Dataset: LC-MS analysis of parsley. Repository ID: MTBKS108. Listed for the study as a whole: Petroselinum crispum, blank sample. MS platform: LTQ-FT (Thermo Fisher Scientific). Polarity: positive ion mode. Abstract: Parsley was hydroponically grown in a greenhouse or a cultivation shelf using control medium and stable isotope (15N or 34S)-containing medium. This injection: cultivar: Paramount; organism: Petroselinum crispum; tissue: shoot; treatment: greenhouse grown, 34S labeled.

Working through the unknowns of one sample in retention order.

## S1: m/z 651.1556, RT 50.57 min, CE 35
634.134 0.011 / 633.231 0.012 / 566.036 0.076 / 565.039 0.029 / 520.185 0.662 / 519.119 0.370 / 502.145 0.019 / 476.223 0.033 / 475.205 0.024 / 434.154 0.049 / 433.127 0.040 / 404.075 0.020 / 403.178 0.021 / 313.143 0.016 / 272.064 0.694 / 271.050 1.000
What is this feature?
The ion is C29H31O17+. This scan alone may not settle the call. Much of the strong signal is not assigned to this ion.

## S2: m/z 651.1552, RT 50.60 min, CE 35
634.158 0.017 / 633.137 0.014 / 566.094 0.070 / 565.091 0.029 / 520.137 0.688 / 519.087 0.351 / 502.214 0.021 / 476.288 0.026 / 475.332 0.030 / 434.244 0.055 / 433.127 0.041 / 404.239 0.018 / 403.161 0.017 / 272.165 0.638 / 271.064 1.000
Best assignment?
The ion is C29H31O17+. This scan alone may not settle the call.

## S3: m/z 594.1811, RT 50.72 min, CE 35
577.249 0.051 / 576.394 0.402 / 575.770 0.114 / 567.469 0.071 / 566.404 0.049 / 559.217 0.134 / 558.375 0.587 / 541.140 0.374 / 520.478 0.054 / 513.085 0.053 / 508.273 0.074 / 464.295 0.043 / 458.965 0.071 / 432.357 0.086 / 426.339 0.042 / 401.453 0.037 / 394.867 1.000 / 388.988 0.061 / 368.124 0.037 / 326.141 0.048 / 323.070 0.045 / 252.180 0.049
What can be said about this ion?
Tentative composition C27H32NO14+. Much of the strong signal is not assigned to this ion.

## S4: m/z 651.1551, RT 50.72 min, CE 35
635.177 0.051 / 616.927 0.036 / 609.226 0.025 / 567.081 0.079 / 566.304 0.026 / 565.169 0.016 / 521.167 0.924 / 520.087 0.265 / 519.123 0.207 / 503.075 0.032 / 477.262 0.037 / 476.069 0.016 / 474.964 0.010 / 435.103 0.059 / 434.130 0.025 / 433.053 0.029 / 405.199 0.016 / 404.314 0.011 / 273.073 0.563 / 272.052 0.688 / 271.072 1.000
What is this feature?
The ion is C29H31O17+. This scan alone may not settle the call. Confidence 0.98.

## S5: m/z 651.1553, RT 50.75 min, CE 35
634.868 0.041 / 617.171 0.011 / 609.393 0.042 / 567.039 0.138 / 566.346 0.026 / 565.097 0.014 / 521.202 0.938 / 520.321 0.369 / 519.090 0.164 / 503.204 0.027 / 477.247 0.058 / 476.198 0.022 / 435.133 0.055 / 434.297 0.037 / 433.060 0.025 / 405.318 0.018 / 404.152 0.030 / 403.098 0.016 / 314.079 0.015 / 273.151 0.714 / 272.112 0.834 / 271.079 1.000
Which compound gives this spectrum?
The ion is C29H31O17+. This scan alone may not settle the call.

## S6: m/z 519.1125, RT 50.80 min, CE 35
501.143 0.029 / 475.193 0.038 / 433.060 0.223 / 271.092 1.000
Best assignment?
The ion is C24H23O13+. This scan alone may not settle the call. Much of the strong signal is not assigned to this ion.

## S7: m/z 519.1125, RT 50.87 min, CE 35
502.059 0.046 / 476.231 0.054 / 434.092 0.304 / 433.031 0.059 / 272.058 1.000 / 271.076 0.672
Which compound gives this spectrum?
The ion is C24H23O13+. This scan alone may not settle the call. Much of the strong signal is not assigned to this ion.

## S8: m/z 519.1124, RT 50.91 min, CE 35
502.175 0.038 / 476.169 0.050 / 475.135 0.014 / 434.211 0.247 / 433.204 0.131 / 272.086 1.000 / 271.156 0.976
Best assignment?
The ion is C24H23O13+. This scan alone may not settle the call.

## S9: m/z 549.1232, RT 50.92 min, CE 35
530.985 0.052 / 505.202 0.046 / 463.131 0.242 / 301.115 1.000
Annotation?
The ion is C25H25O14+. This scan alone may not settle the call.

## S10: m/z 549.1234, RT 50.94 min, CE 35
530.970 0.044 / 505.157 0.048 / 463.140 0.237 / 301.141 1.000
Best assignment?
The ion is C25H25O14+. This scan alone may not settle the call.

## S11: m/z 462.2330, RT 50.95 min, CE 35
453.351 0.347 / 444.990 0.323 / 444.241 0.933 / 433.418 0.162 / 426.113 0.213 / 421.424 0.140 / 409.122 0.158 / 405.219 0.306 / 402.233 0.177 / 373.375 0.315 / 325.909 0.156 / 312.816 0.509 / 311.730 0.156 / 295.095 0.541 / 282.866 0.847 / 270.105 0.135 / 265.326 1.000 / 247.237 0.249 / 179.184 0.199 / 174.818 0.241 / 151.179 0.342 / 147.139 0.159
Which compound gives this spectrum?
Unknown.

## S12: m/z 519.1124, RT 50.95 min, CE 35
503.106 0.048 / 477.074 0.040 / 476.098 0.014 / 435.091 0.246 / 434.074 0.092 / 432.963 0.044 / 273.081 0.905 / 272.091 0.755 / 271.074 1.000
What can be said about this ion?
The ion is C24H23O13+. This scan alone may not settle the call.

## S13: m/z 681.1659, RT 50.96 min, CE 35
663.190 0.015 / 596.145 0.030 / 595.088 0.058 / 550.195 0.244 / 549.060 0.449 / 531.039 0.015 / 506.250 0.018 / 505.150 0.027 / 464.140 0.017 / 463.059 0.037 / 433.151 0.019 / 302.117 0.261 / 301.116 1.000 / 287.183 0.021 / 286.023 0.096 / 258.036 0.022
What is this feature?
The ion is C30H33O18+. This scan alone may not settle the call.

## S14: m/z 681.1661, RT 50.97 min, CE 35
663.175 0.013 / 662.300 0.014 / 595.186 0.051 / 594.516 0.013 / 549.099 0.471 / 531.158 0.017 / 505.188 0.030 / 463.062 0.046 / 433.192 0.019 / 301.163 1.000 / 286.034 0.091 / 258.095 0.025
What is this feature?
Ion C30H33O18+, likely [M+H]+ of C30H32O18; structure open. This scan alone may not settle the call. Confidence 0.74.

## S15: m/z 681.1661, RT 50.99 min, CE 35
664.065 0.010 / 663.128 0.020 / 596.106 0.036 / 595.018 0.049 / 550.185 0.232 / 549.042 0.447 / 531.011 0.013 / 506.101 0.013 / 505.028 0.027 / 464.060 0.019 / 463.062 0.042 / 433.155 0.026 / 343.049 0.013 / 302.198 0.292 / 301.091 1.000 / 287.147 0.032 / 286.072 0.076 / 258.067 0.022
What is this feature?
Ion C30H33O18+, likely [M+H]+ of C30H32O18; structure open. This scan alone may not settle the call. Confidence 0.74.

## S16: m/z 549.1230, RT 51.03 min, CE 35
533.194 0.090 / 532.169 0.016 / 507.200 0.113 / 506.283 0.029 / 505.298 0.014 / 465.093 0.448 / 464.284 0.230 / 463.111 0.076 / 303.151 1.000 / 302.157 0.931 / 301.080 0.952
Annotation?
The ion is C25H25O14+. This scan alone may not settle the call. Much of the strong signal is not assigned to this ion.

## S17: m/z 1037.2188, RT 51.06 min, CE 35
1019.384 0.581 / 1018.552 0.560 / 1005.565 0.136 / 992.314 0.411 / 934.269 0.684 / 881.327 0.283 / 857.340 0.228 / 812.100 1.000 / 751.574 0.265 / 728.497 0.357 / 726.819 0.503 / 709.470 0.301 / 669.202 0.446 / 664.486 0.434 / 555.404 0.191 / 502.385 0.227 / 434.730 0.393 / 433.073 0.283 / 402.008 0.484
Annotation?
Tentative composition C48H45O26+. This ion alone may not settle the call. Much of the strong signal is not assigned to this ion.

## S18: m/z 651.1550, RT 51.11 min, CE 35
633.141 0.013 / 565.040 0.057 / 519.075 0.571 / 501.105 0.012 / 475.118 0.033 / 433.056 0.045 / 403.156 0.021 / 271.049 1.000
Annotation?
The ion is C29H31O17+. This scan alone may not settle the call. Much of the strong signal is not assigned to this ion.

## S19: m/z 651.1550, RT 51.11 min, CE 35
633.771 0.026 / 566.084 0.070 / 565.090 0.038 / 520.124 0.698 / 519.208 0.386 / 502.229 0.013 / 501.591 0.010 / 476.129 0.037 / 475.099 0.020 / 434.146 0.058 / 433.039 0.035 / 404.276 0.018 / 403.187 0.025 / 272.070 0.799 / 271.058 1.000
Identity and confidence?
The ion is C29H31O17+. This scan alone may not settle the call.

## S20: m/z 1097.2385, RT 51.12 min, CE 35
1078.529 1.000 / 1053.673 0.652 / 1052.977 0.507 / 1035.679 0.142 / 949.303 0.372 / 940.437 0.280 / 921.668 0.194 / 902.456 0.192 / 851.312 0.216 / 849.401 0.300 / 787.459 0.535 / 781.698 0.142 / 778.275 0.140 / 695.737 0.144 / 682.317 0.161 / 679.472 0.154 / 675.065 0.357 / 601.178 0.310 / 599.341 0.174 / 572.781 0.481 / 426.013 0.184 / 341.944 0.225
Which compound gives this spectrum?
The ion is C50H49O28+. This ion alone may not settle the call. Much of the strong signal is not assigned to this ion.

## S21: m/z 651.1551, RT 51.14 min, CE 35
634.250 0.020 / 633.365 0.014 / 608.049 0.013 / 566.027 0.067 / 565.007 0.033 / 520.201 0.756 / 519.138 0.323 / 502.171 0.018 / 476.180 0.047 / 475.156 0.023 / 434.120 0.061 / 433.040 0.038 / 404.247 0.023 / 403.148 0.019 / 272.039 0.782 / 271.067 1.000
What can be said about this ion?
The ion is C29H31O17+. This scan alone may not settle the call.

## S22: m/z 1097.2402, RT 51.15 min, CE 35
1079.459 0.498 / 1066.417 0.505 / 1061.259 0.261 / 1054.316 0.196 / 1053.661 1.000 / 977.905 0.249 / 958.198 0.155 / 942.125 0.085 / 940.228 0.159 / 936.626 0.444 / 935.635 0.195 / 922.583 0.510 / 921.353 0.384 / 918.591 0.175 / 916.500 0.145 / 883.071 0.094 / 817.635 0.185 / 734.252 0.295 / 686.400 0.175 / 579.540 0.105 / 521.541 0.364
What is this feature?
The ion is C50H49O28+. This ion alone may not settle the call. Much of the strong signal is not assigned to this ion.
